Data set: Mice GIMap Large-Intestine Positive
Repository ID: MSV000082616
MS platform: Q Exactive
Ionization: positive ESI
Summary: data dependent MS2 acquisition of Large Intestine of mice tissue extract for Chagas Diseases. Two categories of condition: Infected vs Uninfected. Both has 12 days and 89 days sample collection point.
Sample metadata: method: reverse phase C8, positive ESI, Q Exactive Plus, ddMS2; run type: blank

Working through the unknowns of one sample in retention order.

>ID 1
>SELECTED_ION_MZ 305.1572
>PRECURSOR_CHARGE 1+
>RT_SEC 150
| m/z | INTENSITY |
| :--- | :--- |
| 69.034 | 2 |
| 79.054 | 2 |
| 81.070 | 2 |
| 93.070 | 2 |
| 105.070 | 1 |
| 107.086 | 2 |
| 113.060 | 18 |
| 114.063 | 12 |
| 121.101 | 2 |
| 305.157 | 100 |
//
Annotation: Small ions: 121.101 C9H13+, 113.060 C6H9O2+, 107.086 C8H11+, 105.070 C8H9+, 93.070 C7H9+, 81.070 C6H9+, 79.054 C6H7+, 69.034 C4H5O+. Formula: undetermined. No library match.

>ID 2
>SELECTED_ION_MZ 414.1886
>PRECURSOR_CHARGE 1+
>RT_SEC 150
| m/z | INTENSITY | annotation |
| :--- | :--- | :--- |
| 55.055 | 4 |  |
| 60.081 | 15 | C3H10N+ |
| 71.073 | 4 |  |
| 83.086 | 7 | C6H11+ |
| 86.096 | 46 | C5H12N+ |
| 104.107 | 98 | C5H14NO+ |
| 125.000 | 26 | C2H6O4P+ |
| 184.073 | 100 | C5H15NO4P+ |
| 396.178 | 7 | C16H31NO8P+ loss of H2O |
| 414.189 | 39 | precursor |
//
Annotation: A weak lead: LPC 8:1;O2, C16H32NO9P, [M+H]+. Confidence 0.68.

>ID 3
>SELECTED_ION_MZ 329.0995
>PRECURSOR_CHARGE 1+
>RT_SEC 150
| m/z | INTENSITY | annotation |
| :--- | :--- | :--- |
| 55.055 | 31 | C4H7+ |
| 83.086 | 68 | C6H11+ |
| 98.984 | 39 | H4O4P+ |
| 111.080 | 23 | C7H11O+ |
| 139.075 | 67 | C8H11O2+ loss of C3H11O7P |
| 157.086 | 20 | C8H13O3+ loss of C3H9O6P |
| 213.112 | 100 |  |
| 231.123 | 45 | C11H19O5+ loss of H3PO4 |
| 293.078 | 23 | C11H18O7P+ loss of 2 H2O |
| 311.089 | 23 | C11H20O8P+ loss of H2O |
//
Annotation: Ion C11H22O9P+, likely [M+H]+ of C11H21O9P; structure open. Confidence 0.72.
